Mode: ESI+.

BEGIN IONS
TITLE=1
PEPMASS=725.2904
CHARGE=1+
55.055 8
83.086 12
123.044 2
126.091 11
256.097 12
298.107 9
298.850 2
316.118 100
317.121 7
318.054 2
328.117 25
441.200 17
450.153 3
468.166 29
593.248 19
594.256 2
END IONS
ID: Losses from the precursor: C5H8O4 to 593.248. Low-mass fragments fit 126.091 C7H12NO+, 83.086 C6H11+, 55.055 C4H7+. Tentative formulas, best first: C37H45N2O13+ (91% of fragment height). RT = 232 s

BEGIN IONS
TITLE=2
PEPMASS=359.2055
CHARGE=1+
55.055 45 C4H7+
67.055 13 C5H7+
69.070 60 C5H9+
79.054 31 C6H7+
81.070 14 C6H9+
83.086 88 C6H11+
93.070 13 C7H9+
97.065 22 C6H9O+
97.101 44 C7H13+
107.086 24 C8H11+
111.080 35 C7H11O+
125.060 25 C7H9O2+
125.096 38
129.091 14 C7H13O2+
143.070 100 C7H11O3+
153.055 14 C8H9O3+
161.081 24 C7H13O4+
175.097 27 C8H15O4+
231.122 17 C11H19O5+
253.086 28
327.122 47
359.208 29 C18H31O7+ (precursor)
END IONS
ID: Tentative composition C18H31O7+. RT = 233 s

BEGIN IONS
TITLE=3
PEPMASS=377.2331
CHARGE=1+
71.049 50 C4H7O+
81.070 46 C6H9+
93.070 56 C7H9+
95.049 51 C6H7O+
99.044 80 C5H7O2+
107.085 83 C8H11+
109.065 58 C7H9O+
109.101 57 C8H13+
119.086 54 C9H11+
121.101 52
123.080 61
125.060 47 C7H9O2+
125.096 88
127.112 100 C8H15O+
135.081 50
149.096 66
155.107 51 C9H15O2+
161.096 60 C11H13O+
163.112 68 C11H15O+
165.091 45 C10H13O2+
209.118 68 C12H17O3+
377.234 78 C22H33O5+ (precursor)
END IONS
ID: Tentative composition C22H33O5+. Confidence 0.84. RT = 233 s

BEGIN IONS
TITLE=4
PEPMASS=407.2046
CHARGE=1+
93.070 5 C7H9+
95.049 6 C6H7O+
95.086 6 C7H11+
99.044 7 C5H7O2+
107.086 6 C8H11+
109.065 7 C7H9O+
111.081 5 C7H11O+
123.081 5
125.060 5 C7H9O2+
125.096 7
135.080 7
149.096 6
161.096 5 C11H13O+
163.112 6 C11H15O+
165.091 5 C10H13O2+
167.068 5 C7H12NaO3+
233.115 7 C12H18NaO3+
251.125 64 C12H20NaO4+
265.141 7 C13H22NaO4+
293.136 9 C14H22NaO5+
389.193 10 C20H30NaO6+ (loss of H2O)
407.202 100 C20H32NaO7+ (precursor)
END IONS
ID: Tentative composition C20H32NaO7+. Confidence 0.61. RT = 233 s

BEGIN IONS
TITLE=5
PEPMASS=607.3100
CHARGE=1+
124.076 10 C7H10NO+
180.102 100 C10H14NO2+
181.105 4
301.155 13 C17H21N2O3+
303.170 43 C17H23N2O3+
315.133 7 C17H19N2O4+
316.137 4
482.234 3
607.307 7 C33H43N4O7+ (precursor)
END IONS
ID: Tentative composition C33H43N4O7+. Confidence 0.89. RT = 234 s

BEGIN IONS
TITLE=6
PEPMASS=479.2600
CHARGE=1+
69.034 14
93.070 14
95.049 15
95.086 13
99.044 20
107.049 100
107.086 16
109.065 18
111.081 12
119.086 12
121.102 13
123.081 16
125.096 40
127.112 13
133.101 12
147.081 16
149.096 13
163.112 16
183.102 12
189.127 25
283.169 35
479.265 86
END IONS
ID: Low-mass fragments fit 127.112 C8H15O+, 119.086 C9H11+, 111.081 C7H11O+, 109.065 C7H9O+, 107.086 C8H11+, 107.049 C7H7O+, 99.044 C5H7O2+, 95.086 C7H11+, 95.049 C6H7O+, 93.070 C7H9+, 69.034 C4H5O+. Tentative formulas, best first: C21H39N2O10+ (100% of fragment height); C30H39O3S+ (100% of fragment height). RT = 234 s

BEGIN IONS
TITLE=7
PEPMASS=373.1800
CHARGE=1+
55.055 46 C4H7+
67.055 12 C5H7+
69.034 8 C4H5O+
79.054 12 C6H7+
81.070 9 C6H9+
83.049 34 C5H7O+
83.086 27 C6H11+
93.070 9 C7H9+
97.101 90 C7H13+
101.060 86 C5H9O2+
107.086 26 C8H11+
111.044 84 C6H7O2+
123.081 9
125.096 100
129.055 57 C6H9O3+
135.080 14
147.065 22
153.091 10 C9H13O2+
171.102 12 C9H15O3+
185.081 13
189.112 70
227.128 34
END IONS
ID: Tentative composition C25H25O3+. This ion alone may not settle the call. Confidence 0.51. RT = 234 s

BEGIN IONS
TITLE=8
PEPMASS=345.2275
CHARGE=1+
55.055 58 C4H7+
67.055 15 C5H7+
69.034 7 C4H5O+
69.070 21 C5H9+
79.054 23 C6H7+
81.070 14 C6H9+
83.086 100 C6H11+
93.070 22 C7H9+
95.085 6 C7H11+
97.101 48 C7H13+
107.086 23 C8H11+
109.065 7 C7H9O+
111.080 39 C7H11O+
125.096 41
129.091 26 C7H13O2+
143.107 7 C8H15O2+
181.049 9 C9H9O4+
182.053 6
191.071 7
217.143 39 C11H21O4+
313.106 13
345.232 8
END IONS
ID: Tentative composition C18H33O6+. RT = 235 s

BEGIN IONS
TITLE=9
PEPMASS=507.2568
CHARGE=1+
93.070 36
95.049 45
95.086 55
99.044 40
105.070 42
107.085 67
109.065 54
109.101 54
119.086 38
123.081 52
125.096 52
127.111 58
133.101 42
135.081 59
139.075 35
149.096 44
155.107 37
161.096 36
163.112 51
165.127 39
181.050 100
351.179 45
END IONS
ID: Low-mass fragments fit 165.127 C11H17O+, 163.112 C11H15O+, 155.107 C9H15O2+, 119.086 C9H11+, 109.101 C8H13+, 109.065 C7H9O+, 107.085 C8H11+, 105.070 C8H9+, 99.044 C5H7O2+, 95.086 C7H11+, 95.049 C6H7O+, 93.070 C7H9+. Tentative formulas, best first: C27H39O9+ (95% of fragment height). RT = 236 s

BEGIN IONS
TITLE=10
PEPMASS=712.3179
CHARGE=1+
71.049 13 C4H7O+
113.060 4 C6H9O2+
125.096 3
127.075 23 C7H11O2+
131.070 3
137.060 16 C8H9O2+
145.086 100 C7H13O3+
151.075 22 C9H11O2+
163.075 3
177.091 6 C11H13O2+
189.091 13 C12H13O2+
287.128 13 C17H19O4+
313.143 15 C19H21O4+
331.154 24 C19H23O5+
343.155 5 C20H23O5+
390.948 3
391.131 3
446.805 3
527.693 3
558.773 3
END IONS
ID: Tentative composition C34H50NO15+. Confidence 0.77. RT = 236 s

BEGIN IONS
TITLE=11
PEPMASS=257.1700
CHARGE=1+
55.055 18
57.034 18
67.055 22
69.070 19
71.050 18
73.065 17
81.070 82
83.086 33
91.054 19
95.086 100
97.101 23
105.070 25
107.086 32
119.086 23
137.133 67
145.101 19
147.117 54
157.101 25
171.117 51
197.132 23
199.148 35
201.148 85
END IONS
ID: Low-mass fragments fit 137.133 C10H17+, 107.086 C8H11+, 97.101 C7H13+, 95.086 C7H11+, 83.086 C6H11+, 81.070 C6H9+, 73.065 C4H9O+, 71.050 C4H7O+, 69.070 C5H9+, 67.055 C5H7+, 57.034 C3H5O+, 55.055 C4H7+. RT = 237 s

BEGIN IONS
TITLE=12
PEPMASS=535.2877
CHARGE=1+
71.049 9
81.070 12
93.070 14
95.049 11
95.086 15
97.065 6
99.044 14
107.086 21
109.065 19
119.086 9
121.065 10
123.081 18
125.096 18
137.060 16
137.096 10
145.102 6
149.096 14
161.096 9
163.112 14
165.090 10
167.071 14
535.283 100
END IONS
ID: Low-mass fragments fit 167.071 C9H11O3+, 163.112 C11H15O+, 145.102 C11H13+, 137.096 C9H13O+, 121.065 C8H9O+, 119.086 C9H11+, 109.065 C7H9O+, 107.086 C8H11+, 99.044 C5H7O2+, 97.065 C6H9O+, 95.086 C7H11+, 95.049 C6H7O+, 93.070 C7H9+, 81.070 C6H9+, 71.049 C4H7O+. Tentative formulas, best first: C29H43O9+ (96% of fragment height); C27H44NaO9+ (96% of fragment height). RT = 237 s

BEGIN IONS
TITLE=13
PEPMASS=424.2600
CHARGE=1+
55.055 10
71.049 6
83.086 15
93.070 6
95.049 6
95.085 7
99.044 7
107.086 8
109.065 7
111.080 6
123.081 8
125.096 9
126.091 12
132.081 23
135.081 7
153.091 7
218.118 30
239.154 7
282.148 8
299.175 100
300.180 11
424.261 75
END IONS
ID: Low-mass fragments fit 153.091 C9H13O2+, 132.081 C9H10N+, 126.091 C7H12NO+, 111.080 C7H11O+, 109.065 C7H9O+, 107.086 C8H11+, 99.044 C5H7O2+, 95.085 C7H11+, 95.049 C6H7O+, 93.070 C7H9+, 83.086 C6H11+, 71.049 C4H7O+, 55.055 C4H7+. Tentative formulas, best first: C25H34N3O3+ (95% of fragment height). RT = 237 s

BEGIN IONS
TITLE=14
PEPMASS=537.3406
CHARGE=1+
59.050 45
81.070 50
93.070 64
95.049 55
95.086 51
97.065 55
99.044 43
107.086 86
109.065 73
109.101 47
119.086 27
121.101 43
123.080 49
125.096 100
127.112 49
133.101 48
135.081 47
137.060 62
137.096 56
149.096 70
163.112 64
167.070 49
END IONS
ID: Tentative formulas, best first: C30H49O8+ (100% of fragment height). Under C30H49O8+: main product ions: 167.070 C9H11O3+, 163.112 C11H15O+, 137.096 C9H13O+, 137.060 C8H9O2+, 127.112 C8H15O+, 119.086 C9H11+, 109.101 C8H13+, 109.065 C7H9O+, 107.086 C8H11+, 99.044 C5H7O2+, 97.065 C6H9O+, 95.086 C7H11+, 95.049 C6H7O+, 93.070 C7H9+, 81.070 C6H9+, 59.050 C3H7O+. RT = 237 s

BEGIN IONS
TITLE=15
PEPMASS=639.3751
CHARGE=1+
55.055 6 C4H7+
83.086 11 C6H11+
126.091 9 C7H12NO+
180.102 8 C10H14NO2+
231.113 10 C13H15N2O2+
245.128 3
271.144 3
273.160 3
285.160 11 C17H21N2O2+
289.154 7 C16H21N2O3+
301.154 38 C17H21N2O3+
302.157 3
329.149 12 C18H21N2O4+
343.166 34 C19H23N2O4+
344.173 100 C19H24N2O4+•
345.177 9
408.228 3
450.239 3
468.249 85 C26H34N3O5+
469.254 15
593.333 43 C33H45N4O6+ (loss of C2H6O)
594.338 6
END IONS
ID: Tentative composition C35H51N4O7+. Likely class: Tetrapyrroles and derivatives. Confidence 0.77. RT = 238 s

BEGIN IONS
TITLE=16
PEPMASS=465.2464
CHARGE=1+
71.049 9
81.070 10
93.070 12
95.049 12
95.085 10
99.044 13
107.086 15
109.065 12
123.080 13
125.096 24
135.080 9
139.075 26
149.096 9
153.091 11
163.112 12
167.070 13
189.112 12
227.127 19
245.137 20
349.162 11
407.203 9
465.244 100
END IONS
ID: Low-mass fragments fit 163.112 C11H15O+, 109.065 C7H9O+, 107.086 C8H11+, 99.044 C5H7O2+, 95.085 C7H11+, 95.049 C6H7O+, 93.070 C7H9+, 81.070 C6H9+, 71.049 C4H7O+. Tentative formulas, best first: C25H37O8+ (91% of fragment height). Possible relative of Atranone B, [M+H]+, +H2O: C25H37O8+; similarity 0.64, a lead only. RT = 239 s

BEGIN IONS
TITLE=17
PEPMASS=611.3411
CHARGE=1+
95.086 2
137.060 2
151.039 6 C8H7O3+
167.070 11 C9H11O3+
180.102 14 C10H14NO2+
181.050 14 C9H9O4+
303.170 100 C17H23N2O3+
304.174 12
385.128 3
486.257 3
611.339 12 C33H47N4O7+ (precursor)
END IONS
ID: Tentative composition C33H47N4O7+. This scan alone may not settle the call. Confidence 0.77. RT = 239 s

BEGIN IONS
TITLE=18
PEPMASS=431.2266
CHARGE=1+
55.055 19 C4H7+
67.055 13 C5H7+
79.054 17 C6H7+
81.070 38 C6H9+
83.086 22 C6H11+
93.070 12 C7H9+
95.086 43 C7H11+
97.101 67 C7H13+
105.070 18 C8H9+
107.086 25 C8H11+
123.080 100
125.096 74
128.071 14
139.075 16 C8H11O2+
141.091 15 C8H13O2+
151.075 75 C9H11O2+
169.086 16 C9H13O3+
171.102 11 C9H15O3+
187.097 13 C9H15O4+
189.112 55 C9H17O4+
227.128 31 C12H19O4+
245.138 30 C12H21O5+
END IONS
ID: Tentative composition C21H35O9+. RT = 240 s

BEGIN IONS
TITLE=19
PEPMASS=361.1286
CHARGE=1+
93.070 17 C7H9+
95.049 12 C6H7O+
95.086 15 C7H11+
99.044 17 C5H7O2+
107.085 15 C8H11+
109.065 13 C7H9O+
109.101 13 C8H13+
119.086 13 C9H11+
121.065 14 C8H9O+
125.096 17
135.081 15
147.044 17 C9H7O2+
149.096 17
163.112 14 C11H15O+
167.071 19 C9H11O3+
175.039 13 C10H7O3+
179.070 59 C10H11O3+
207.065 14 C11H11O4+
236.129 12
329.102 100 C18H17O6+ (loss of CH4O)
330.107 16
333.133 35 C18H21O6+ (loss of CO)
END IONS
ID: Ion C19H21O7+, likely [M+H]+ of C19H20O7; structure open. Confidence 0.72. RT = 240 s

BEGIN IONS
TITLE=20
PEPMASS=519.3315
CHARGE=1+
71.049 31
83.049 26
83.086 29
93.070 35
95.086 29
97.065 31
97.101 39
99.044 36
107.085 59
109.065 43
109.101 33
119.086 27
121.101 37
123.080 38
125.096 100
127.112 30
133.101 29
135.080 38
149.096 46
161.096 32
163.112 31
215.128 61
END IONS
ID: Tentative formulas, best first: C30H47O7+ (100% of fragment height). The first would be C30H46O7 as [M+H]+. Under C30H47O7+: fragments: 215.128 C11H19O4+, 163.112 C11H15O+, 161.096 C11H13O+, 127.112 C8H15O+, 119.086 C9H11+, 109.101 C8H13+, 109.065 C7H9O+, 107.085 C8H11+, 99.044 C5H7O2+, 97.101 C7H13+, 97.065 C6H9O+, 95.086 C7H11+, 93.070 C7H9+, 83.086 C6H11+, 83.049 C5H7O+, 71.049 C4H7O+. RT = 241 s

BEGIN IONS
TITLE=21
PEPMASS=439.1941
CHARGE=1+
81.070 17 C6H9+
83.086 18 C6H11+
93.070 17 C7H9+
95.049 14 C6H7O+
95.086 21 C7H11+
97.065 14 C6H9O+
99.044 22 C5H7O2+
107.085 26 C8H11+
109.065 20 C7H9O+
111.081 17 C7H11O+
119.086 13 C9H11+
121.065 15 C8H9O+
121.101 17
123.081 24
125.096 28
133.101 16
135.080 15
149.096 23
165.091 14 C10H13O2+
209.079 75 C9H14NaO4+
265.105 20 C12H18NaO5+
439.194 100 C20H32NaO9+ (precursor)
END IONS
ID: Ion C20H32NaO9+, likely [M+Na]+ of C20H32O9; structure open. This scan alone may not settle the call. Confidence 0.87. RT = 242 s

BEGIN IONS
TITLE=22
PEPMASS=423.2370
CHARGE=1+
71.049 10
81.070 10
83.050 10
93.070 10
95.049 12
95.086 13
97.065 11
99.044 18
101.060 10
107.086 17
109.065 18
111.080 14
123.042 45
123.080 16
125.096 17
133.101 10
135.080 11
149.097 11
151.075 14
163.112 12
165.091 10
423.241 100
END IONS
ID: Low-mass fragments fit 163.112 C11H15O+, 111.080 C7H11O+, 109.065 C7H9O+, 107.086 C8H11+, 101.060 C5H9O2+, 99.044 C5H7O2+, 97.065 C6H9O+, 95.086 C7H11+, 95.049 C6H7O+, 93.070 C7H9+, 83.050 C5H7O+, 81.070 C6H9+, 71.049 C4H7O+. RT = 242 s

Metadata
Sample origin: Homo sapiens
MS platform: Q Exactive
Sample metadata: time: visit 1; treatment: sleep restriction/sleep loss; extract: ethanol-water (9:1); material: stool; method: C18 reverse phase, positive mode, Q Exactive
Title: ONR Primary - Stool
